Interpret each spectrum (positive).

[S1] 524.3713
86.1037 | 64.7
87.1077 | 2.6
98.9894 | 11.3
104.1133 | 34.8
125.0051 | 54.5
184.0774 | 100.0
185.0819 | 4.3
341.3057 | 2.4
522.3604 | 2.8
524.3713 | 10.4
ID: Ion formula C26H55NO7P+; adduct and structure open. This scan alone may not settle the call. Some main peaks are unassigned, so the spectrum may be mixed. Retention 3.7 min.

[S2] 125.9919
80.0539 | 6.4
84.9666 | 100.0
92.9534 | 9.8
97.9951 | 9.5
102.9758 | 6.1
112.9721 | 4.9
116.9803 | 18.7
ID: Likely inorganic or metal-containing ion. (p = 0.80). Retention 3.7 min.

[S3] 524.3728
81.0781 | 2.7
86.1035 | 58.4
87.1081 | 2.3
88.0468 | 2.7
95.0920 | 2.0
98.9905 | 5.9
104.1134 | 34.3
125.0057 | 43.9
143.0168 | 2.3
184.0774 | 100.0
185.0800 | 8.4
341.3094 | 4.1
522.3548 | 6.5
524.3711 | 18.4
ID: Ion formula C26H55NO7P+; adduct and structure open. This scan alone may not settle the call. Some main peaks are unassigned, so the spectrum may be mixed. Retention 3.7 min.

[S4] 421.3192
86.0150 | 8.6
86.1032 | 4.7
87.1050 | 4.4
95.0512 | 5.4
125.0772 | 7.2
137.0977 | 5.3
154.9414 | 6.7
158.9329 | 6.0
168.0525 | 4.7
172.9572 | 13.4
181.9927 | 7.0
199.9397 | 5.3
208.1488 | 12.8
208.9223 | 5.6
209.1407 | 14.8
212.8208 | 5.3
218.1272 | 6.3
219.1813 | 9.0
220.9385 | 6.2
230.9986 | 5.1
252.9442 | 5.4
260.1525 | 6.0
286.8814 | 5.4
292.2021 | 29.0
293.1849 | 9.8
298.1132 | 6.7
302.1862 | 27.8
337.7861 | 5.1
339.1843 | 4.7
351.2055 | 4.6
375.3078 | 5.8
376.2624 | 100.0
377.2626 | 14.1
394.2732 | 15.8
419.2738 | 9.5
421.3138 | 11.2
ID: Precursor loses C2H7N to 376.2624. Retention 3.8 min.

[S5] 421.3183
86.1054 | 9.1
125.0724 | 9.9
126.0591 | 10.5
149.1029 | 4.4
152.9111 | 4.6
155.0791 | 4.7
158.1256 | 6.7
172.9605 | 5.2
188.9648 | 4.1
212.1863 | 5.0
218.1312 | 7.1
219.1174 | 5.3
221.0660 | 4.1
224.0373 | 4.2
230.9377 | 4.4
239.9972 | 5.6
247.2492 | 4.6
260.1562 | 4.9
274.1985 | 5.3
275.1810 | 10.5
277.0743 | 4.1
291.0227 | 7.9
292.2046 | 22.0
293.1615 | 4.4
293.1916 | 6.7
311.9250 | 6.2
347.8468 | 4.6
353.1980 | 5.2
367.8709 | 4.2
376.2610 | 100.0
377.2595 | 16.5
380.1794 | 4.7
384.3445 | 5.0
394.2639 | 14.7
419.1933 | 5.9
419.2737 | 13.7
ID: Precursor loses C2H7N to 376.2610. Retention 3.8 min.

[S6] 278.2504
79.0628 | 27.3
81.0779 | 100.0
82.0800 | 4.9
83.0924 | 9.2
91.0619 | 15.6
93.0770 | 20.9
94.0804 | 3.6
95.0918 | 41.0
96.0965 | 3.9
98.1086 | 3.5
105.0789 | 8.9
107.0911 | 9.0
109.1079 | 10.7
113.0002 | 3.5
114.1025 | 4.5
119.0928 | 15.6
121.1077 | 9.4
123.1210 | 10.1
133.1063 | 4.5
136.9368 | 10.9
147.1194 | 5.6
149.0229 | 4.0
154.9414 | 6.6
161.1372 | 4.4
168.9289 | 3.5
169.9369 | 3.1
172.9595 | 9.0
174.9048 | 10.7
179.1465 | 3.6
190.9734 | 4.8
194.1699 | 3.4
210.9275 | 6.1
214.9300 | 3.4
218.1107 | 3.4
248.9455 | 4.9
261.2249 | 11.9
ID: Ion formula C18H32NO+; adduct and structure open. This scan alone may not settle the call. Some main peaks are unassigned, so the spectrum may be mixed. Retention 3.8 min.

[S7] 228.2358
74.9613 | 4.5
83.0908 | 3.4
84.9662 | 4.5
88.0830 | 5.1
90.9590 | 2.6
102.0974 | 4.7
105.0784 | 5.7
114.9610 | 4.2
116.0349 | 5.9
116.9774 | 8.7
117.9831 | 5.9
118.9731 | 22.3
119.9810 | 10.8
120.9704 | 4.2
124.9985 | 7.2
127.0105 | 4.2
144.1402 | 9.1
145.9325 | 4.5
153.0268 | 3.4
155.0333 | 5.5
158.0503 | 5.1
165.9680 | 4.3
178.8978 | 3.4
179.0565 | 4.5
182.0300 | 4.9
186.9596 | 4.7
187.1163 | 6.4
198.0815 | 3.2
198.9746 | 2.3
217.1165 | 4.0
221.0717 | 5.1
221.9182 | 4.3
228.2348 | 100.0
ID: Unassigned. Retention 3.8 min.

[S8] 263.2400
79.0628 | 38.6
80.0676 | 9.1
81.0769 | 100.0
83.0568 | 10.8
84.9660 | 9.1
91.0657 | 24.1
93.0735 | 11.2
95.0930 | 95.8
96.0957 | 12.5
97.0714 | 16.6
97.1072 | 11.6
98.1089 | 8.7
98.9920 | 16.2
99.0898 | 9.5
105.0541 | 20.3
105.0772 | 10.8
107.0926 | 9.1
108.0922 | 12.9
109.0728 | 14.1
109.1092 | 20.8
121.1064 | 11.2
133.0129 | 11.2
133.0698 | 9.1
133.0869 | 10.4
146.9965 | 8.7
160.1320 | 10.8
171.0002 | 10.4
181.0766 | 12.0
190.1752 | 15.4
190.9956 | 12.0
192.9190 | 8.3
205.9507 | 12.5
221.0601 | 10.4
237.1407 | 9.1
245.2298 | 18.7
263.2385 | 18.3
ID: Precursor loses H2O to 245.2298. Retention 4.0 min.

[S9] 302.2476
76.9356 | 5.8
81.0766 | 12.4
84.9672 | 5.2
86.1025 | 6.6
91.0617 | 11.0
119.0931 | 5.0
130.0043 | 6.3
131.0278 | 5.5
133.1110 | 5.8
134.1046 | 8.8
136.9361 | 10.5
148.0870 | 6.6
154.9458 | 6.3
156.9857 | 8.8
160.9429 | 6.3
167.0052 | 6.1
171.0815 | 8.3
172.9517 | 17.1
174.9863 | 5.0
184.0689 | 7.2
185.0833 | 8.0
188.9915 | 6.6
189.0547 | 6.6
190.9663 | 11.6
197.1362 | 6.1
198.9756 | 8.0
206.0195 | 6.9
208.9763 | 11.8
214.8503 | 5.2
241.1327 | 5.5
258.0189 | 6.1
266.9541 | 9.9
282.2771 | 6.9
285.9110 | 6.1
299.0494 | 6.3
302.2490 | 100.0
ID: Best ion formula, uncertain: C20H32NO+. Retention 4.0 min.

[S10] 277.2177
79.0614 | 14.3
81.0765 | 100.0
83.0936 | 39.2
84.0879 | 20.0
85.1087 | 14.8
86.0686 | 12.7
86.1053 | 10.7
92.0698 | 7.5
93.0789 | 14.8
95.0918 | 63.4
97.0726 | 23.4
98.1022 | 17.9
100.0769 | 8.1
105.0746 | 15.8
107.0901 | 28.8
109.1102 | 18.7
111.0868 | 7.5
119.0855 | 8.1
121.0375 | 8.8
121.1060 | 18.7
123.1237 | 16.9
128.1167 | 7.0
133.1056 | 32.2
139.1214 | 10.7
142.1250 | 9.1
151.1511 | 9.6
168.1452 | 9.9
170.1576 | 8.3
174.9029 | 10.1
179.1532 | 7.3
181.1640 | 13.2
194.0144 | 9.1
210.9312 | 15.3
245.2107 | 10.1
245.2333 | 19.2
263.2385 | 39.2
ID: No annotation. Retention 4.0 min.

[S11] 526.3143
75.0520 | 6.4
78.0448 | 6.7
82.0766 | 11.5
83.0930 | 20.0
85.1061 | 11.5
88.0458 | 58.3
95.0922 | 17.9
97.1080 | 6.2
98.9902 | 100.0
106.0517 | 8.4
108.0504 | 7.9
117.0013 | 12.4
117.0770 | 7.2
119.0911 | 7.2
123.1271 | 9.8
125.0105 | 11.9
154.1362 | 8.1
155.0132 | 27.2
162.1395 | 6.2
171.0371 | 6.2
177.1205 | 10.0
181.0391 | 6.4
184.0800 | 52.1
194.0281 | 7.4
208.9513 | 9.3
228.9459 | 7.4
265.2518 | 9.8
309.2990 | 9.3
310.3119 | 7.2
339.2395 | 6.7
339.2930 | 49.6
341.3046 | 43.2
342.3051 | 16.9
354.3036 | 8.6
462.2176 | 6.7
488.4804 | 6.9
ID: Ion formula C24H49NO9P+; adduct and structure open. Some main peaks are unassigned, so the spectrum may be mixed. Retention 4.2 min.

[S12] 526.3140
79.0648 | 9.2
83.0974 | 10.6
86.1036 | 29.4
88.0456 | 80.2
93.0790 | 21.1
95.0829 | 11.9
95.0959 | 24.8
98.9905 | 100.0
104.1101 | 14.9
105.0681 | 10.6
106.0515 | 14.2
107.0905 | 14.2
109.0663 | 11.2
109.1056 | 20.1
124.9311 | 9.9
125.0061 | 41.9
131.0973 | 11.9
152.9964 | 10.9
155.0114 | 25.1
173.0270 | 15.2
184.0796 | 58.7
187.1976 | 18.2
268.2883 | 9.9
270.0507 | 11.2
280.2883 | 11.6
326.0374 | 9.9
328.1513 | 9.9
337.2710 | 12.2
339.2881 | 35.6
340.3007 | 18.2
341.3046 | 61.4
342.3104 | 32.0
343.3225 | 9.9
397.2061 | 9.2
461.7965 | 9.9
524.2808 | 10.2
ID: Ion formula C24H49NO9P+; adduct and structure open. Some main peaks are unassigned, so the spectrum may be mixed. Retention 4.3 min.

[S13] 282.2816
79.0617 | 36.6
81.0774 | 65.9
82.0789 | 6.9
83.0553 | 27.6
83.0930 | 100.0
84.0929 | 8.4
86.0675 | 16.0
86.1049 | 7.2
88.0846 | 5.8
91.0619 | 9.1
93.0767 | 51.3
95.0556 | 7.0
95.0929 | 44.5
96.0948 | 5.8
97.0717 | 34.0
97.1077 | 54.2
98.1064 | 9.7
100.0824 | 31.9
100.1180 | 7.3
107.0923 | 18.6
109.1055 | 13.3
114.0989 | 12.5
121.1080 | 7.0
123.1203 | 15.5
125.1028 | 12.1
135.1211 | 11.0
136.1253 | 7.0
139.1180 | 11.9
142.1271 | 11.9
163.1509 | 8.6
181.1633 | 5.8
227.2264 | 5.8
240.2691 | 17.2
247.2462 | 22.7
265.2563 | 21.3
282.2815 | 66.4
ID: Best ion formula, uncertain: C18H36NO+. This scan alone may not settle the call. Some main peaks are unassigned, so the spectrum may be mixed. Retention 4.3 min.

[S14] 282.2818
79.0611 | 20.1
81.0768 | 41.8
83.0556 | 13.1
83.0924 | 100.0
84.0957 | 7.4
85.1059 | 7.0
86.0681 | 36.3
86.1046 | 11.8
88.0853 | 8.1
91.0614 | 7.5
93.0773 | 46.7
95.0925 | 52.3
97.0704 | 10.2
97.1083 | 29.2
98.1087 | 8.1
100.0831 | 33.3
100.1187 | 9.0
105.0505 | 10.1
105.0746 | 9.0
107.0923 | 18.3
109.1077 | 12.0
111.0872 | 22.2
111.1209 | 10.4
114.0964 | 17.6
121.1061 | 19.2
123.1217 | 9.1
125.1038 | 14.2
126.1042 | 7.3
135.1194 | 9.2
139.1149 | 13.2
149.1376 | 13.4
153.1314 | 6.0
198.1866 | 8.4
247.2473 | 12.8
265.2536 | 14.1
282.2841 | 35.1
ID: Best ion formula, uncertain: C18H36NO+. This scan alone may not settle the call. Some main peaks are unassigned, so the spectrum may be mixed. Retention 4.3 min.

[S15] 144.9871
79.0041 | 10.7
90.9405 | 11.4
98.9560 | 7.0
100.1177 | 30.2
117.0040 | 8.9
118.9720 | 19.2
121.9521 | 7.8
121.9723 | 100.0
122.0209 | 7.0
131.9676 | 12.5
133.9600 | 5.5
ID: Likely inorganic or metal-containing ion. This scan alone may not settle the call. (p = 0.78). Retention 4.3 min.

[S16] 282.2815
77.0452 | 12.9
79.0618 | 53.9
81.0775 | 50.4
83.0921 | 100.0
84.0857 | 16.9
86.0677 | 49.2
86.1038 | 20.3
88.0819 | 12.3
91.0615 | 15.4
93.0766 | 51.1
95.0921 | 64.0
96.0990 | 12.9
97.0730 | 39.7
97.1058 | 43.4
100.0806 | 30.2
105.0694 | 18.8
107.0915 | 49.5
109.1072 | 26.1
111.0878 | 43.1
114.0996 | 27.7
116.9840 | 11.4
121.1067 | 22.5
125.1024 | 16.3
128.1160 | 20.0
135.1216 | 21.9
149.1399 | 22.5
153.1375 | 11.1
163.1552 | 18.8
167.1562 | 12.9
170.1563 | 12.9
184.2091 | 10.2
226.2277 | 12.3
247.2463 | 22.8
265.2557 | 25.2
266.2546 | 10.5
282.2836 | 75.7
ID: Precursor loses NH3 to 265.2557, H2O + NH3 to 247.2463. Retention 4.4 min.

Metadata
Species: Mus musculus
Acquired on: impact
Study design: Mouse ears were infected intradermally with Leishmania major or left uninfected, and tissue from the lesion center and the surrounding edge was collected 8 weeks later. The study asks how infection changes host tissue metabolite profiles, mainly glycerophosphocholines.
Sample metadata: material: ear tissue, lesion-adjacent edge or matched edge; extract: aqueous (50% methanol); treatment: uninfected control; time: 8 weeks post-infection
Project: Leishmania major ear infection Apr 2017
Keywords: cutaneous leishmaniasis, ear
MassIVE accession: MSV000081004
